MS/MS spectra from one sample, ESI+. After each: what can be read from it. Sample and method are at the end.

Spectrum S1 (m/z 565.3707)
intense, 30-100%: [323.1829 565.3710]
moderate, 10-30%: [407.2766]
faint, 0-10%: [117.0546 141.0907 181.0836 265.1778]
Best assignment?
Likely formula C30H54O8 ([M+Na]+, ion C30H54NaO8+). It comes off at 8.5 min.
Assigned peaks: 117.0546 = C5H9O3+; 181.0836 = C8H14NaO3+; 265.1778 = C14H26NaO3+; 323.1829 = C16H28NaO5+; 407.2766 = C22H40NaO5+ (C8H14O3 lost); 565.3710 = C30H54NaO8+ (precursor)

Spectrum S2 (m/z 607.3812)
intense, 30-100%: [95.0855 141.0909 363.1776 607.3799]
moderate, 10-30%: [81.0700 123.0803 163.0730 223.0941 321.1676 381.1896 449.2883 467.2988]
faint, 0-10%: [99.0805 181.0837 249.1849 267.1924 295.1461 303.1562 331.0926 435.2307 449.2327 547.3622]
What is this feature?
Candidate ion formulas, none certain: C32H56NaO9+ 0.25. Small ions: 141.0909 C8H13O2+, 123.0803 C8H11O+, 99.0805 C6H11O+, 95.0855 C7H11+, 81.0700 C6H9+. It comes off at 8.5 min.

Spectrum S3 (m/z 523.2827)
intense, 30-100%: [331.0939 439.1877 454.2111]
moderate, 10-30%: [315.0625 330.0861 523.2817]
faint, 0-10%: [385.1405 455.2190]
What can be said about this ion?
Likely formula C33H40O4 ([M+Na]+, ion C33H40NaO4+). It comes off at 8.5 min.
Assigned peaks: 315.0625 = C18H12NaO4+; 330.0861 = C19H15NaO4+•; 331.0939 = C19H16NaO4+ (C14H24 lost); 439.1877 = C27H28NaO4+ (C6H12 lost); 454.2111 = C28H31NaO4+•; 455.2190 = C28H32NaO4+ (C5H8 lost); 523.2817 = C33H40NaO4+ (precursor)
Possible structures for C33H40O4 [M+Na]+ (probability): CC(C)=CCC1CC2(CC=C(C)C)C(=O)C3=C(OC(C)(C)C=C3)C(C(=O)c3ccccc3)(C2=O)C1(C)C 0.09; CC(C)=CCCC(C)=CCC1(CC=C(C)C)C(O)=C(C(=O)c2ccccc2)C(=O)C2=C1OC(C)(C)C=C2 (in silico) 0.07; C=C(C)C1CC23CC(CC=C(C)C)C(C)(C)C(CC=C(C)C)(C(=O)C(C(=O)c4ccccc4)=C2O1)C3=O 0.04; CC(C)=CCC1CC2(CC=C(C)C)C(=O)c3c(oc4ccccc4c3=O)C(CC=C(C)C)(C2=O)C1(C)C (in silico) 0.03; something else 0.77

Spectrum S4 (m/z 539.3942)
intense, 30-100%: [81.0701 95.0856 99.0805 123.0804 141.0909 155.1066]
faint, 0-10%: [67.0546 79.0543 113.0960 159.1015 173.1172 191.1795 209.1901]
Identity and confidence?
Candidate ion formulas, none certain: C31H55O7+ 0.90. The first would be C31H54O7 as [M+H]+. If C31H55O7+: fragments: 191.1795 C14H23+, 159.1015 C8H15O3+, 155.1066 C9H15O2+, 141.0909 C8H13O2+, 123.0804 C8H11O+, 99.0805 C6H11O+, 95.0856 C7H11+, 81.0701 C6H9+, 67.0546 C5H7+. It comes off at 8.6 min.

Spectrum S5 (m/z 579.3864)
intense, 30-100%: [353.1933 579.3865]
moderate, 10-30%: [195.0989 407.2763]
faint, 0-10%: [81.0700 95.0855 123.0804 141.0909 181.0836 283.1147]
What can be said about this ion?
Candidate ion formulas, none certain: C31H56NaO8+ 0.14. Small ions: 123.0804 C8H11O+, 95.0855 C7H11+. It comes off at 8.6 min.

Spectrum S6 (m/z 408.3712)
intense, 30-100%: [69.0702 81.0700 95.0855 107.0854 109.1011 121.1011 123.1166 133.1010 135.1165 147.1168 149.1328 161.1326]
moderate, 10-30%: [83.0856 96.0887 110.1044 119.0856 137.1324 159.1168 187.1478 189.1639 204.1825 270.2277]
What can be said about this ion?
Ion formula C30H47+; adduct and structure open. What was isolated is the M+1 isotope of that ion. It comes off at 8.7 min.

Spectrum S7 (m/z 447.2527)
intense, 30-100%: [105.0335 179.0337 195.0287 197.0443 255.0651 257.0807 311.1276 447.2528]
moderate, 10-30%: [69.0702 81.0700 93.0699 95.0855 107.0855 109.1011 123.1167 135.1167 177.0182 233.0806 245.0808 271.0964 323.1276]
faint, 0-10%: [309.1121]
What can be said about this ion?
Candidate ion formulas, none certain: C21H39N2O6S+ 0.24. Small ions: 135.1167 C10H15+, 123.1167 C9H15+, 109.1011 C8H13+, 107.0855 C8H11+, 95.0855 C7H11+, 93.0699 C7H9+, 81.0700 C6H9+, 69.0702 C5H9+. It comes off at 8.7 min.

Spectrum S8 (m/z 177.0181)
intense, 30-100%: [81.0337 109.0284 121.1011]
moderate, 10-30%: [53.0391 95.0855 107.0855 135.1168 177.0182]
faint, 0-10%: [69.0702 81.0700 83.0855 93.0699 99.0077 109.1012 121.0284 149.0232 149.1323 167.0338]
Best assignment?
Ion formula probably C9H5O4+. This spectrum alone may not be enough to confirm it. It comes off at 8.7 min.

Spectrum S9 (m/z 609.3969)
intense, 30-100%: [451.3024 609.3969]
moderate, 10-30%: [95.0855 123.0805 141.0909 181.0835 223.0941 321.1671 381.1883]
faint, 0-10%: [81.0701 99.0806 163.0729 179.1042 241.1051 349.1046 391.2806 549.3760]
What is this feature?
Candidate ion formulas, none certain: C32H58NaO9+ 0.12. Precursor loses C2H4O2 to 549.3760. Small ions: 141.0909 C8H13O2+, 123.0805 C8H11O+, 99.0806 C6H11O+, 95.0855 C7H11+, 81.0701 C6H9+. It comes off at 8.8 min.

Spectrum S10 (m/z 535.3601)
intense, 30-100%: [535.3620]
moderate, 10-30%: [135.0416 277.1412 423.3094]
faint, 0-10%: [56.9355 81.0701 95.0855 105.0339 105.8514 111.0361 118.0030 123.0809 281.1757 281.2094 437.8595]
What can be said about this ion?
Candidate ion formulas, none certain: C29H52NaO7+ 0.62. The first would be C29H52O7 as [M+Na]+. If C29H52NaO7+: fragments: 281.2094 C15H30NaO3+, 277.1412 C14H22NaO4+, 135.0416 C6H8NaO2+, 123.0809 C8H11O+, 95.0855 C7H11+, 81.0701 C6H9+. It comes off at 8.8 min.

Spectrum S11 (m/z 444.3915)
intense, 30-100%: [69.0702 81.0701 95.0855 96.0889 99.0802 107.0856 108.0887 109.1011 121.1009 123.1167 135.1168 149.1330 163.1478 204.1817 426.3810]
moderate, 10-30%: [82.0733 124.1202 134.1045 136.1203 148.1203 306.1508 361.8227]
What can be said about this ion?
Precursor loses H2O to 426.3810. Small ions: 163.1478 C12H19+, 149.1330 C11H17+, 135.1168 C10H15+, 123.1167 C9H15+, 109.1011 C8H13+, 107.0856 C8H11+, 99.0802 C6H11O+, 95.0855 C7H11+, 81.0701 C6H9+, 69.0702 C5H9+. It comes off at 8.8 min.

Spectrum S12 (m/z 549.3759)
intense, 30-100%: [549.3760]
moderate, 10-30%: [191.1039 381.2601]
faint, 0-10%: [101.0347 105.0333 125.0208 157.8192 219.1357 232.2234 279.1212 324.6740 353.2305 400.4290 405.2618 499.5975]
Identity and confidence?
Ion formula probably C30H54NaO7+. Another ion of the same compound would help confirm this. It comes off at 8.8 min.
Assigned peaks: 105.0333 = C7H5O+; 125.0208 = C4H6NaO3+; 191.1039 = C10H16NaO2+; 219.1357 = C12H20NaO2+; 279.1212 = C13H20NaO5+; 353.2305 = C18H34NaO5+ (C12H20O2 lost); 381.2601 = C20H38NaO5+ (C10H16O2 lost); 405.2618 = C22H38NaO5+ (C8H16O2 lost); 549.3760 = C30H54NaO7+ (precursor)

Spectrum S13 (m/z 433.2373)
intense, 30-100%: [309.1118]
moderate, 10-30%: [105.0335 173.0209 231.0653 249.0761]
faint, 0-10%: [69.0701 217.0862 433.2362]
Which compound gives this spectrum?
Likely formula C28H32O4 ([M+H]+, ion C28H33O4+). Likely class: Benzene and substituted derivatives. It comes off at 8.8 min.
Assigned peaks: 105.0335 = C7H5O+; 231.0653 = C13H11O4+; 309.1118 = C19H17O4+ (C9H16 lost); 433.2362 = C28H33O4+ (precursor)
Possible structures for C28H32O4 [M+H]+ (probability): C=C(C)C(CC=C(C)C)Cc1c(O)c2c(c(C(=O)c3ccccc3)c1O)OC(C)(C)C=C2 (in silico) 0.04; CC(C)=CCCC(C)=CCc1c(O)c2c(c(C(=O)c3ccccc3)c1O)OC(C)(C)C=C2 (in silico) 0.04; CC(C)=CCCC(C)=CCc1c(O)c(C(=O)c2ccccc2)c(O)c2c1OC(C)(C)C=C2 (in silico) 0.03; something else 0.89

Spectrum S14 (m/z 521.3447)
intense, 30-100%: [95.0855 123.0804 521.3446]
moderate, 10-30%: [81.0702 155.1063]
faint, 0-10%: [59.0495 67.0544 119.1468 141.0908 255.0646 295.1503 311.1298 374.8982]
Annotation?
Candidate ion formulas, none certain: C28H50NaO7+ 0.62. The first would be C28H50O7 as [M+Na]+. If C28H50NaO7+: fragments: 155.1063 C9H15O2+, 141.0908 C8H13O2+, 123.0804 C8H11O+, 95.0855 C7H11+, 81.0702 C6H9+, 67.0544 C5H7+, 59.0495 C3H7O+. It comes off at 8.8 min.

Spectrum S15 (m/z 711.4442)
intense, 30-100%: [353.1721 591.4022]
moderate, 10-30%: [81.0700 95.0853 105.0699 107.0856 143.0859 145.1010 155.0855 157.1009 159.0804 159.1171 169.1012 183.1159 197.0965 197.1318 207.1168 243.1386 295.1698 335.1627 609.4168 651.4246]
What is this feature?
Candidate ion formulas, none certain: C35H68O12P+ 0.73; C40H64NaO9+ 0.27. The first would be C35H67O12P as [M+H]+. If C35H68O12P+: fragments: 651.4246 C33H64O10P+, 591.4022 C31H60O8P+, 353.1721 C15H30O7P+, 335.1627 C15H28O6P+, 295.1698 C20H23O2+, 243.1386 C16H19O2+, 207.1168 C16H15+, 197.1318 C15H17+, 197.0965 C14H13O+, 183.1159 C14H15+, 169.1012 C13H13+, 159.1171 C12H15+, 159.0804 C11H11O+, 157.1009 C12H13+, 155.0855 C12H11+, 145.1010 C11H13+, 143.0859 C11H11+, 107.0856 C8H11+, 105.0699 C8H9+, 95.0853 C7H11+, 81.0700 C6H9+. Precursor loses C2H4O2 to 651.4246. It comes off at 8.9 min.

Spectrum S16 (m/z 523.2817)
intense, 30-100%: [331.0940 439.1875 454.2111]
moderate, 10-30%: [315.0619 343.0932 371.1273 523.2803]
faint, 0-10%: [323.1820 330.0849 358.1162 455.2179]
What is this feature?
Likely formula C33H40O4 ([M+Na]+, ion C33H40NaO4+). It comes off at 8.9 min.
Assigned peaks: 315.0619 = C18H12NaO4+; 331.0940 = C19H16NaO4+ (C14H24 lost); 343.0932 = C20H16NaO4+ (C13H24 lost); 439.1875 = C27H28NaO4+ (C6H12 lost); 454.2111 = C28H31NaO4+•; 455.2179 = C28H32NaO4+ (C5H8 lost); 523.2803 = C33H40NaO4+ (precursor)
Possible structures for C33H40O4 [M+Na]+ (probability): CC(C)=CCC1CC2(CC=C(C)C)C(=O)C3=C(OC(C)(C)C=C3)C(C(=O)c3ccccc3)(C2=O)C1(C)C 0.09; CC(C)=CCCC(C)=CCC1(CC=C(C)C)C(O)=C(C(=O)c2ccccc2)C(=O)C2=C1OC(C)(C)C=C2 (in silico) 0.07; C=C(C)C1CC23CC(CC=C(C)C)C(C)(C)C(CC=C(C)C)(C(=O)C(C(=O)c4ccccc4)=C2O1)C3=O 0.04; CC(C)=CCC1CC2(CC=C(C)C)C(=O)c3c(oc4ccccc4c3=O)C(CC=C(C)C)(C2=O)C1(C)C (in silico) 0.03; something else 0.77

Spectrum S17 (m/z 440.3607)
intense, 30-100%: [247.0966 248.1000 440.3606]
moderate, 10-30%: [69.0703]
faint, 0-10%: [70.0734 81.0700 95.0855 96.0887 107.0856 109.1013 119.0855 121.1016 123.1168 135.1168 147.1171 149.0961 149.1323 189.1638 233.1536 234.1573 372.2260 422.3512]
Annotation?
Ion formula probably C30H47O2+. What was isolated is the M+1 isotope of that ion. It comes off at 9.0 min.

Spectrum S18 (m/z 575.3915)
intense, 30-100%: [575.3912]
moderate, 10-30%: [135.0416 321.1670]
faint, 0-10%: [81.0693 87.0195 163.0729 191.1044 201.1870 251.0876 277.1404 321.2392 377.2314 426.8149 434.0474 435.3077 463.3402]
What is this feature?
Candidate ion formulas, none certain: C32H56NaO7+ 0.60. The first would be C32H56O7 as [M+Na]+. If C32H56NaO7+: assigned ions: 435.3077 C24H44NaO5+, 377.2314 C22H33O5+, 321.2392 C18H34NaO3+, 321.1670 C16H26NaO5+, 277.1404 C14H22NaO4+, 191.1044 C10H16NaO2+, 163.0729 C8H12NaO2+, 135.0416 C6H8NaO2+, 81.0693 C6H9+. It comes off at 9.0 min.

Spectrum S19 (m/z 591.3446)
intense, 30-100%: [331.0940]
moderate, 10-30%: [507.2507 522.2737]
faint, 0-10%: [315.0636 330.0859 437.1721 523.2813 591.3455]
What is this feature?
Ion formula probably C38H48NaO4+. It comes off at 9.2 min.
Assigned peaks: 315.0636 = C18H12NaO4+; 331.0940 = C19H16NaO4+; 507.2507 = C32H36NaO4+ (C6H12 lost); 522.2737 = C33H39NaO4+•; 523.2813 = C33H40NaO4+ (C5H8 lost); 591.3455 = C38H48NaO4+ (precursor)

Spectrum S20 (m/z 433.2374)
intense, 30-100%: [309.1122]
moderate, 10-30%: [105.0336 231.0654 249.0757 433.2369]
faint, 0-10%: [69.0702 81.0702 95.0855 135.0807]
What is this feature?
Likely formula C28H32O4 ([M+H]+, ion C28H33O4+). Likely class: Benzene and substituted derivatives. It comes off at 9.2 min.
Assigned peaks: 69.0702 = C5H9+; 95.0855 = C7H11+; 105.0336 = C7H5O+; 231.0654 = C13H11O4+; 309.1122 = C19H17O4+ (C9H16 lost); 433.2369 = C28H33O4+ (precursor)
Possible structures for C28H32O4 [M+H]+ (probability): C=C(C)C(CC=C(C)C)Cc1c(O)c2c(c(C(=O)c3ccccc3)c1O)OC(C)(C)C=C2 (in silico) 0.04; CC(C)=CCCC(C)=CCc1c(O)c2c(c(C(=O)c3ccccc3)c1O)OC(C)(C)C=C2 (in silico) 0.04; CC(C)=CCCC(C)=CCc1c(O)c(C(=O)c2ccccc2)c(O)c2c1OC(C)(C)C=C2 (in silico) 0.03; something else 0.89

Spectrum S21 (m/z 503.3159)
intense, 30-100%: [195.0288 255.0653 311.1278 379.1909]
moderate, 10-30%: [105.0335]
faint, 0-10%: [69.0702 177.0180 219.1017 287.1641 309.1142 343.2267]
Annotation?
Ion formula probably C33H43O4+. It comes off at 9.3 min.
Assigned peaks: 105.0335 = C7H5O+; 177.0180 = C9H5O4+; 219.1017 = C13H15O3+; 255.0653 = C15H11O4+; 311.1278 = C19H19O4+ (C14H24 lost); 343.2267 = C22H31O3+ (C11H12O lost); 379.1909 = C24H27O4+ (C9H16 lost)

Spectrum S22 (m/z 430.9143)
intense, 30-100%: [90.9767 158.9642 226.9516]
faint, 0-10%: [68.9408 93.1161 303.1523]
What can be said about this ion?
Probably not a sample metabolite as such: salt cluster ion, C6H6O12Na7+. It comes off at 9.3 min.

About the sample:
Source given for the study: environmental samples
Mass spectrometer: Q Exactive
Method: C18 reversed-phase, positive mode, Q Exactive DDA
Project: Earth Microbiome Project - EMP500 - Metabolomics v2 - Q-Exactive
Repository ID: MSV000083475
